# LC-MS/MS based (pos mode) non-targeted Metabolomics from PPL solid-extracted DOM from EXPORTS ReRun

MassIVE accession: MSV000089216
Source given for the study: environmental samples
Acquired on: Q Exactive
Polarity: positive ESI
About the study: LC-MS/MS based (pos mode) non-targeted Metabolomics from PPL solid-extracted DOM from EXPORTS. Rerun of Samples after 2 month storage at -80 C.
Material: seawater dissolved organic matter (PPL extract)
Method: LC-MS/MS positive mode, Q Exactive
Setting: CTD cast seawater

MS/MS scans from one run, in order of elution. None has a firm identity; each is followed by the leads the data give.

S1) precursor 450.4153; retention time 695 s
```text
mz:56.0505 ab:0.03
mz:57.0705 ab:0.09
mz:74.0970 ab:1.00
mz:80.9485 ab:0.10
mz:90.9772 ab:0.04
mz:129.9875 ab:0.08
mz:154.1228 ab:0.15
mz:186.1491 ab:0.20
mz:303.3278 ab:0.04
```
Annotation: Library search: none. Formula: undetermined. Fragments with one fitting formula: 154.1228 C9H16NO+, 74.0970 C4H12N+, 57.0705 C4H9+.

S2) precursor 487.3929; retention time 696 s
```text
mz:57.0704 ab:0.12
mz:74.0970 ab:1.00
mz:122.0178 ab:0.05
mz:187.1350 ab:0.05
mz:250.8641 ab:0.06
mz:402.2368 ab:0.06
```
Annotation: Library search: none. Formula candidates: C27H55N2O3S+ (58% of fragment height). Fragments with one fitting formula: 74.0970 C4H12N+, 57.0704 C4H9+.

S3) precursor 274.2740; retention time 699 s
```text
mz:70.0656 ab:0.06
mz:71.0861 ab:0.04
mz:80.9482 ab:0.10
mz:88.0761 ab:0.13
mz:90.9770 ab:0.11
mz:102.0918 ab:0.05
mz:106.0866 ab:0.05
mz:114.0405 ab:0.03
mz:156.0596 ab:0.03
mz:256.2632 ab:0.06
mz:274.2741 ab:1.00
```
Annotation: The ion is C16H36NO2+.

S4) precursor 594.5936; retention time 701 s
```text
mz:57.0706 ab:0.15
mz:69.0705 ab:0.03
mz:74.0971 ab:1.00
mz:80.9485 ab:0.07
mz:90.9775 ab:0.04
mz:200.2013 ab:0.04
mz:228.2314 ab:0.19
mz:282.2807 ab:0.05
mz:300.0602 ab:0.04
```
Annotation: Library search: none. Formula candidates: C37H76N3O2+ (52% of fragment height). Fragments with one fitting formula: 74.0971 C4H12N+.

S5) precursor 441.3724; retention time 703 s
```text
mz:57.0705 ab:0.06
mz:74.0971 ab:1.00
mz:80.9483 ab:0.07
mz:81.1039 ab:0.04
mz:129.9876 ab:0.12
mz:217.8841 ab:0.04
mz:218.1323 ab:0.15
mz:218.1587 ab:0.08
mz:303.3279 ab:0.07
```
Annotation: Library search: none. Formula: undetermined. Fragments with one fitting formula: 74.0971 C4H12N+, 57.0705 C4H9+.

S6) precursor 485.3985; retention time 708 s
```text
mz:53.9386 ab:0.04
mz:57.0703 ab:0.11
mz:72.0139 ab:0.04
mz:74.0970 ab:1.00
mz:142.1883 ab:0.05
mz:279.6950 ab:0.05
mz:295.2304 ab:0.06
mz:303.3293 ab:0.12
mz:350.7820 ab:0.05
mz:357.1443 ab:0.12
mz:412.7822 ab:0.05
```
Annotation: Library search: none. Formula: undetermined. Fragments with one fitting formula: 74.0970 C4H12N+, 57.0703 C4H9+.

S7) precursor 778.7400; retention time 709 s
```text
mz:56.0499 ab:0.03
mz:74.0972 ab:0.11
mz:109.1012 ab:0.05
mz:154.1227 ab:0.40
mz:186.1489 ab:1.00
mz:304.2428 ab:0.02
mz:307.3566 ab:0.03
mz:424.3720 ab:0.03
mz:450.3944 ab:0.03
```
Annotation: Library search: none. Formula: undetermined. Fragments with one fitting formula: 154.1227 C9H16NO+, 109.1012 C8H13+.

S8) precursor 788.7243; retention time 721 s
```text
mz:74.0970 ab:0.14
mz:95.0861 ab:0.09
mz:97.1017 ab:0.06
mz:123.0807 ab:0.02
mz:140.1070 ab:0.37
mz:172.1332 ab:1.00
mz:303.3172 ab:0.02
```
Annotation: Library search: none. Formula: undetermined. Fragments with one fitting formula: 140.1070 C8H14NO+, 97.1017 C7H13+, 95.0861 C7H11+, 74.0970 C4H12N+.

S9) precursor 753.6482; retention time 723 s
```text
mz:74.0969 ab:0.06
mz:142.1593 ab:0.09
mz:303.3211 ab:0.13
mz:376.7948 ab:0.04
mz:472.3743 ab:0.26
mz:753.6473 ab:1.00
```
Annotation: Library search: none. Formula: undetermined. Fragments with one fitting formula: 142.1593 C9H20N+, 74.0969 C4H12N+.

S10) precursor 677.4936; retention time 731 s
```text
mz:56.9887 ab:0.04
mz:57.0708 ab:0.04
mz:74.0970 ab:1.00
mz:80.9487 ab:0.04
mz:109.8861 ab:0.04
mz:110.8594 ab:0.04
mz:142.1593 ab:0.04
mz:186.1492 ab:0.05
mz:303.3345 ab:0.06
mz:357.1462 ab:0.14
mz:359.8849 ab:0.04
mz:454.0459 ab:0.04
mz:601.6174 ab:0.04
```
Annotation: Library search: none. Formula candidates: C35H69N2O10+ (49% of fragment height). Fragments with one fitting formula: 74.0970 C4H12N+.

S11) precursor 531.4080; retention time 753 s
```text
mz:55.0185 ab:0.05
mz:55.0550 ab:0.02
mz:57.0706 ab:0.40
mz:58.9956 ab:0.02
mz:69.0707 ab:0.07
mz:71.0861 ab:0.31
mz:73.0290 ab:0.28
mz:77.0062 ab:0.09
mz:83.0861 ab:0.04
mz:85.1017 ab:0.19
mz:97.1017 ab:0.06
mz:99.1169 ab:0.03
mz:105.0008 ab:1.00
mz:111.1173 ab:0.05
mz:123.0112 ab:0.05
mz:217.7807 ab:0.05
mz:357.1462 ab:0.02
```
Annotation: Likely CCCCCCCCCCCCOC(=O)CCSCCC(=O)OCCCCCCC(O)CCCCC or a close isomer (C30H58O5S, [M+H]+). Likely class: Carboxylic acids and derivatives.
Annotated peaks: 55.0185: C3H3O+ | 57.0706: C4H9+ | 69.0707: C5H9+ | 71.0861: C5H11+ | 73.0290: C3H5O2+ | 77.0062: C2H5OS+ | 85.1017: C6H13+ | 97.1017: C7H13+ | 105.0008: C3H5O2S+ | 111.1173: C8H15+ | 123.0112: C3H7O3S+
Possible structures for C30H58O5S [M+H]+ (probability): Didodecyl 3,3'-sulphinylbispropionate, CCCCCCCCCCCCOC(=O)CC[S+]([O-])CCC(=O)OCCCCCCCCCCCC 0.30 | CCCCCCCCCCCCOC(=O)CCSCCC(=O)OCCCCCCC(O)CCCCC 0.05 | CCCCCCCCCCCCOC(=O)CCSCC(O)C(=O)OCCCCCCCCCCCC 0.04 | CC(C)CCCCCCCCCOC(=O)CC[S+]([O-])CCC(=O)OCCCCCCCCCC(C)C (in silico) 0.03 | CCCCCCCCCCCCOC(=O)CCSCCC(=O)OCCCCCCCCCCCCO (in silico) 0.03 | none of these 0.55

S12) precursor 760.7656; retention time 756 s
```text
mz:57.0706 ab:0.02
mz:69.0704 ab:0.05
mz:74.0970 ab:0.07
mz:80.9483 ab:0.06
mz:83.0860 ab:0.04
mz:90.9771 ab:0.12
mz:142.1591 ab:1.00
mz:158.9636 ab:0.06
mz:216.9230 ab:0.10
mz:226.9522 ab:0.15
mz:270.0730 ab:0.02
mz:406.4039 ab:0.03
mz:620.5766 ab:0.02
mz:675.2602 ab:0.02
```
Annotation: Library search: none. Formula: undetermined. Fragments with one fitting formula: 142.1591 C9H20N+, 74.0970 C4H12N+, 69.0704 C5H9+.

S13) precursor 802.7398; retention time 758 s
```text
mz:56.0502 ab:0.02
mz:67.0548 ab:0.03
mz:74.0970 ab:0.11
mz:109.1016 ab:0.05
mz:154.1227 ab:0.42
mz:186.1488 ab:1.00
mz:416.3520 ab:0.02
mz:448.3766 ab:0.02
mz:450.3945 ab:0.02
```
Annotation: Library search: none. Formula: undetermined. Fragments with one fitting formula: 109.1016 C8H13+, 74.0970 C4H12N+.

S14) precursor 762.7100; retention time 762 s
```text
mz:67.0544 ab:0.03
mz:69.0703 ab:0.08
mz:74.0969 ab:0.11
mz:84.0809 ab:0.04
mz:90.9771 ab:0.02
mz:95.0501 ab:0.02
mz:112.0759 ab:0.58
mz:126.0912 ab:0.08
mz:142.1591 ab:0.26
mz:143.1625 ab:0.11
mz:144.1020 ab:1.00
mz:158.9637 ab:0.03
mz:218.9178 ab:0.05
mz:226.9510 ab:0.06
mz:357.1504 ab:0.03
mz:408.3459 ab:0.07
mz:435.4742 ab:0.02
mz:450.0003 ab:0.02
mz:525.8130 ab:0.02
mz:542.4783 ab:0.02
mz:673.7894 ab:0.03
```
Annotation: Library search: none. Formula: undetermined. Fragments with one fitting formula: 144.1020 C7H14NO2+, 142.1591 C9H20N+, 112.0759 C6H10NO+, 74.0969 C4H12N+, 69.0703 C5H9+.

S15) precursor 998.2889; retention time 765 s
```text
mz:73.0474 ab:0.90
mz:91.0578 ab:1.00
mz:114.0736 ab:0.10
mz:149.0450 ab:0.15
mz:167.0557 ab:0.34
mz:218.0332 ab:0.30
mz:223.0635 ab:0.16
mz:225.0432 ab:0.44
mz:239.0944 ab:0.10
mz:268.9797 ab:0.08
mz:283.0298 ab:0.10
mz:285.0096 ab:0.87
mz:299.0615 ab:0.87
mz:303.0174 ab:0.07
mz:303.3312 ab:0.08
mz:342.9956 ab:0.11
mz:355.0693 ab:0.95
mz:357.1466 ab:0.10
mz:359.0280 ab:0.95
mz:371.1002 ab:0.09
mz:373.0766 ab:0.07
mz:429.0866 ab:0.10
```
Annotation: Likely siloxane background ion.

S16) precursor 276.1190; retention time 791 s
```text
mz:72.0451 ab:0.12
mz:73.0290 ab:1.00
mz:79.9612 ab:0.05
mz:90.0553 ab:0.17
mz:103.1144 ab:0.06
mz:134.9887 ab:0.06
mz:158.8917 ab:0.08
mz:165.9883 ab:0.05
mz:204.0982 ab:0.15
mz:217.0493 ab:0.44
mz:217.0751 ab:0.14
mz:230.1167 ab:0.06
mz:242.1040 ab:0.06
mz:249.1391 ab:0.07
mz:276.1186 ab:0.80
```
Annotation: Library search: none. Formula: undetermined. Fragments with one fitting formula: 90.0553 C3H8NO2+, 73.0290 C3H5O2+.

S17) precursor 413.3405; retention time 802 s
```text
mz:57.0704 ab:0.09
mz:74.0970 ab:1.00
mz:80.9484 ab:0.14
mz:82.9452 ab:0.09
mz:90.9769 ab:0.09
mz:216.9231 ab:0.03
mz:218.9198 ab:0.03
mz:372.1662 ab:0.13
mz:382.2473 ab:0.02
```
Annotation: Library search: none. Formula: undetermined. Fragments with one fitting formula: 74.0970 C4H12N+, 57.0704 C4H9+.

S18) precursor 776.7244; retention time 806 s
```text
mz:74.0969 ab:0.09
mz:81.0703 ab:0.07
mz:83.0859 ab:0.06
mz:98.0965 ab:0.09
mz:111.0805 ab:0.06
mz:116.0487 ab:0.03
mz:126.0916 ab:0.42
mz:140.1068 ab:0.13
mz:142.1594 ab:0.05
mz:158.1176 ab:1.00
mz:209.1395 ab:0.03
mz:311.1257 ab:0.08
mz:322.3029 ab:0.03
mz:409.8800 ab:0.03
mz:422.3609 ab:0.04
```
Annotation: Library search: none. Formula: undetermined. Fragments with one fitting formula: 158.1176 C8H16NO2+, 126.0916 C7H12NO+, 111.0805 C7H11O+, 98.0965 C6H12N+, 83.0859 C6H11+, 81.0703 C6H9+, 74.0969 C4H12N+.

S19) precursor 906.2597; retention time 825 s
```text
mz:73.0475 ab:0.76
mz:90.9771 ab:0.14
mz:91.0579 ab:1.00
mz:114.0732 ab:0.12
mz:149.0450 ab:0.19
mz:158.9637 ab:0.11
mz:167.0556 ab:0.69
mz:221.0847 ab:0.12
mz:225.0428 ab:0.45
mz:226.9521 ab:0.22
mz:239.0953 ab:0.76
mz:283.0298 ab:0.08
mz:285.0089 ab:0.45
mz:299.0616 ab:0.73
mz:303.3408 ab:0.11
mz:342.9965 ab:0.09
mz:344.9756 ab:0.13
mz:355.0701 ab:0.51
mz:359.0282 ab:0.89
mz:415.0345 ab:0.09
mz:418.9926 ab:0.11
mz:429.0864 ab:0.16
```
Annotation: Likely siloxane background ion.

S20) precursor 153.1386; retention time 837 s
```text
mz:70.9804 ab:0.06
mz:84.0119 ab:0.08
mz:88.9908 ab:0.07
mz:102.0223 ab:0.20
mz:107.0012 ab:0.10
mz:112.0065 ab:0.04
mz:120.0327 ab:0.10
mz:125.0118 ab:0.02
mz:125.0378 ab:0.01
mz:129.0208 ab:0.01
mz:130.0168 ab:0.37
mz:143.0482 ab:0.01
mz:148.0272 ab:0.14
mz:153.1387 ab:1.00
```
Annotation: Tentative composition C9H17N2+. Another ion of the same compound would help confirm this.

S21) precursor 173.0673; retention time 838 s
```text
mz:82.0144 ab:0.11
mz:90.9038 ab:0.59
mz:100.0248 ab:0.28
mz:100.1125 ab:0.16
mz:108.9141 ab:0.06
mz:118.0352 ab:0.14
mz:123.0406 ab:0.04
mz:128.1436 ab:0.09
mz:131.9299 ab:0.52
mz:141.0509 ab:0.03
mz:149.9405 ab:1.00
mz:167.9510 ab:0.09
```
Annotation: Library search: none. Formula: undetermined.

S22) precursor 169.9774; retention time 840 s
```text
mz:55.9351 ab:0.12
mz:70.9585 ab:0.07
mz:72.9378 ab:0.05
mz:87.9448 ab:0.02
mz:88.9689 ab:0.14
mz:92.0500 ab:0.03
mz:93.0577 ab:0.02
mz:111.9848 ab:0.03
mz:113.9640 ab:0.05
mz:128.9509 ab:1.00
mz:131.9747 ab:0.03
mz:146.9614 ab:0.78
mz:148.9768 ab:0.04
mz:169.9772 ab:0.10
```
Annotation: Likely inorganic or metal-containing ion.
